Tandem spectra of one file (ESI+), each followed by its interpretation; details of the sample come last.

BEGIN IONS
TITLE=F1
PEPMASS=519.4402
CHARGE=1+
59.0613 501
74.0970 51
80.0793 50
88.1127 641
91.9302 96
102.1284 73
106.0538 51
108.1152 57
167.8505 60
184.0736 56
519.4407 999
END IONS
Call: Composition C31H60NaO4+; not identified further. This ion alone may not settle the call. Some main peaks are unassigned, so the spectrum may be mixed. Observed at 7.9 min.

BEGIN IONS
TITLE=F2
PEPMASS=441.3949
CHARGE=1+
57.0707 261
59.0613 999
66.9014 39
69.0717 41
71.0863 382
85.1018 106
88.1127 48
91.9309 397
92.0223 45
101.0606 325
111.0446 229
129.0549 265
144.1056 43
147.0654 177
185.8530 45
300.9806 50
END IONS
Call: Peaks explained: 147.0654 C6H11O4+, 129.0549 C6H9O3+, 111.0446 C6H7O2+, 101.0606 C5H9O2+, 71.0863 C5H11+, 57.0707 C4H9+. C27H53O4+; most likely C27H52O4 as [M+H]+. No structure assigned. Observed at 7.9 min.
Structure candidates for C27H52O4 [M+H]+, most likely first: 14% CCCCCCCCCCCCCOC(=O)CCCCC(=O)OCCCCCCCC (in silico); 86% not listed

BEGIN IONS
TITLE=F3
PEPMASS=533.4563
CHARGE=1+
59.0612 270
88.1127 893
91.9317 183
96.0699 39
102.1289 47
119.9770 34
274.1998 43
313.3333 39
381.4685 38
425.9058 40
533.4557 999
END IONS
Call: Composition C32H62NaO4+; not identified further. This ion alone may not settle the call. Some main peaks are unassigned, so the spectrum may be mixed. Observed at 7.9 min.

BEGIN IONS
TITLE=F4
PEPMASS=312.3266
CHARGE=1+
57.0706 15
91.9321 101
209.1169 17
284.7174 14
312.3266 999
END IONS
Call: Composition C20H42NO+; not identified further. This scan alone may not settle the call. Observed at 7.9 min.

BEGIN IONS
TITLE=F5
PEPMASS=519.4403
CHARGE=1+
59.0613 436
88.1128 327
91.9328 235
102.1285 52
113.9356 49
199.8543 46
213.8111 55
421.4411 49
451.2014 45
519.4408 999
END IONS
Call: Composition C31H60NaO4+; not identified further. This ion alone may not settle the call. Observed at 8.0 min.

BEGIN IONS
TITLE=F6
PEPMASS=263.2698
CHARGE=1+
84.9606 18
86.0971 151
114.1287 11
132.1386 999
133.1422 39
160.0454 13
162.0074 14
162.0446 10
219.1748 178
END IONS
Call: Main product ions: 132.1386 C7H18NO+, 86.0971 C5H12N+. Ion formula probably C14H35N2O2+. Observed at 8.0 min.

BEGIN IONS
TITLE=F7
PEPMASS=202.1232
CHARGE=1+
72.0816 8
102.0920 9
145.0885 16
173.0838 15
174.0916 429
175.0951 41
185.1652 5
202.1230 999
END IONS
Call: Neutral losses: C2H4 to 174.0916. [M+H]+ of C13H15NO; best candidate, uncertain: 6-ethoxy-2,4-dimethylquinoline, CCOc1ccc2nc(C)cc(C)c2c1. Observed at 8.0 min.
Structure candidates for C13H15NO [M+H]+, most likely first: 66% 6-ethoxy-2,4-dimethylquinoline, CCOc1ccc2nc(C)cc(C)c2c1; 34% not listed

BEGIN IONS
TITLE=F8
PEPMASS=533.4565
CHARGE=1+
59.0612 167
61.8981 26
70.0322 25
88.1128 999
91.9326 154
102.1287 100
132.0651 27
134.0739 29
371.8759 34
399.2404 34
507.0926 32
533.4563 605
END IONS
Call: Composition C32H62NaO4+; not identified further. This ion alone may not settle the call. Some main peaks are unassigned, so the spectrum may be mixed. Observed at 8.0 min.

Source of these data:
Species: Homo sapiens
MS platform: Q-Exactive
Preparation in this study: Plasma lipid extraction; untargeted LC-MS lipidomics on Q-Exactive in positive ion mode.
Sample: material: plasma; method: positive mode LC-MS, Q-Exactive; clinical group: normal control
Dataset: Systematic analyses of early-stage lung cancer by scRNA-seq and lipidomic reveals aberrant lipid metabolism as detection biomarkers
